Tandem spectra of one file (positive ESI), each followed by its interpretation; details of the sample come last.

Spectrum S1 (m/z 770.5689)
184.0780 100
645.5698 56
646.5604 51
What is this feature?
Ion formula probably C43H81NO8P+. Observed at 1091 s.

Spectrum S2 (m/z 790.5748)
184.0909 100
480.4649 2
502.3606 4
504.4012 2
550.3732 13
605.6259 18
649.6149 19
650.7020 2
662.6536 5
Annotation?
Ion formula probably C46H81NO7P+. A better scan would help confirm this. Some main peaks are unassigned, so the spectrum may be mixed. Observed at 1151 s.

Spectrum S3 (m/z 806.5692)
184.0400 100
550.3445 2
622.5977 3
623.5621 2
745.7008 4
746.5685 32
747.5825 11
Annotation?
C46H81NO8P+; most likely C46H80NO8P as [M+H]+. No structure assigned. A better scan would help confirm this. Observed at 1114 s.
Peak formulas, by exact mass: m/z 184.0400 C11H6NO2+

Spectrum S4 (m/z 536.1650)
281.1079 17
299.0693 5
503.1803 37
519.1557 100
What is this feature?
Likely siloxane background ion. A better scan would help confirm this. Observed at 1120 s.

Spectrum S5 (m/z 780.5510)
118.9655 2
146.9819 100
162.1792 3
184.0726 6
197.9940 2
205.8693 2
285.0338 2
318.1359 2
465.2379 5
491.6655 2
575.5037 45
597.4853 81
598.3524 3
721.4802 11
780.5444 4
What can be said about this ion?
C42H80NNaO8P+; most likely C42H80NO8P as [M+Na]+. No structure assigned. Observed at 1145 s.
Peak formulas, by exact mass: m/z 146.9819 C2H5NaO4P+ | m/z 465.2379 C23H39NaO6P+ | m/z 721.4802 C39H71NaO8P+ | m/z 780.5444 C42H80NNaO8P+ (precursor)

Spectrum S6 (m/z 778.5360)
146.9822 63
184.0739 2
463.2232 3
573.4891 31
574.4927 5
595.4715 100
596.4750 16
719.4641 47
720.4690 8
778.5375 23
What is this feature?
Ion formula probably C42H78NNaO8P+. Observed at 1052 s.
Peak formulas, by exact mass: m/z 146.9822 C2H5NaO4P+ | m/z 573.4891 C37H65O4+ | m/z 719.4641 C39H69NaO8P+ | m/z 778.5375 C42H78NNaO8P+ (precursor)

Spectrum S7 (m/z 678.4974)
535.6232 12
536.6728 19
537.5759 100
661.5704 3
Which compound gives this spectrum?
Likely inorganic or metal-containing ion. A better scan would help confirm this. Observed at 1084 s.

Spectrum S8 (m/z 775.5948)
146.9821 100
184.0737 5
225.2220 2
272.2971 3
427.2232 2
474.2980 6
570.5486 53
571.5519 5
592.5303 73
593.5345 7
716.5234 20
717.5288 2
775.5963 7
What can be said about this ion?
Ion formula probably C42H84N2O8P+. Likely class: Glycerophospholipids. A better scan would help confirm this. Observed at 1162 s.
Peak formulas, by exact mass: m/z 184.0737 C5H15NO4P+ | m/z 474.2980 C24H45NO6P+ | m/z 592.5303 C37H70NO4+ | m/z 716.5234 C39H75NO8P+ | m/z 775.5963 C42H84N2O8P+ (precursor)

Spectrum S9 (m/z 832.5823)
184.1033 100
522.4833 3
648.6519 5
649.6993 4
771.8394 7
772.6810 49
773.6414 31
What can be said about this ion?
Ion formula probably C48H83NO8P+. A better scan would help confirm this. Some main peaks are unassigned, so the spectrum may be mixed. Observed at 1127 s.

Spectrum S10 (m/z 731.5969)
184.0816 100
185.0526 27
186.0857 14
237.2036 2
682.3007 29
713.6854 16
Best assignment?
Ion formula probably C41H82N2O6P+. What was isolated is the M+2 isotope of that ion. Observed at 1116 s.

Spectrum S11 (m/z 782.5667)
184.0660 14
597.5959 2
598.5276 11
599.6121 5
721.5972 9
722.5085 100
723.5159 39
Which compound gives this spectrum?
Ion formula probably C42H82NNaO8P+. A better scan would help confirm this. Observed at 1147 s.
Peak formulas, by exact mass: m/z 599.6121 C40H80NaO+ | m/z 722.5085 C39H74NNaO7P+

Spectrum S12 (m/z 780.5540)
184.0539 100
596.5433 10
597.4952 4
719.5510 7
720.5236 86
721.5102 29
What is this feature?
Ion formula probably C44H79NO8P+. A better scan would help confirm this. Observed at 1055 s.

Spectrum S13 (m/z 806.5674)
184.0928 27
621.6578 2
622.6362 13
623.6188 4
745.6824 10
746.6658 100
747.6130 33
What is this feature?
Ion formula probably C46H81NO8P+. A better scan would help confirm this. Some main peaks are unassigned, so the spectrum may be mixed. Observed at 1060 s.

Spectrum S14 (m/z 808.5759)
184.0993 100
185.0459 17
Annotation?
Ion formula probably C46H81NO8P+. What was isolated is the M+2 isotope of that ion. Observed at 1097 s.

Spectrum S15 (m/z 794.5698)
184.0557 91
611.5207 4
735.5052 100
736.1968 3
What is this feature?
Ion formula probably C45H81NO8P+. A better scan would help confirm this. Some main peaks are unassigned, so the spectrum may be mixed. Observed at 1075 s.

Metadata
Mass spectrometer: LTQ Velos ETD
Method: LC-MS/MS lipidomics positive mode
Run type: pooled QC
Study: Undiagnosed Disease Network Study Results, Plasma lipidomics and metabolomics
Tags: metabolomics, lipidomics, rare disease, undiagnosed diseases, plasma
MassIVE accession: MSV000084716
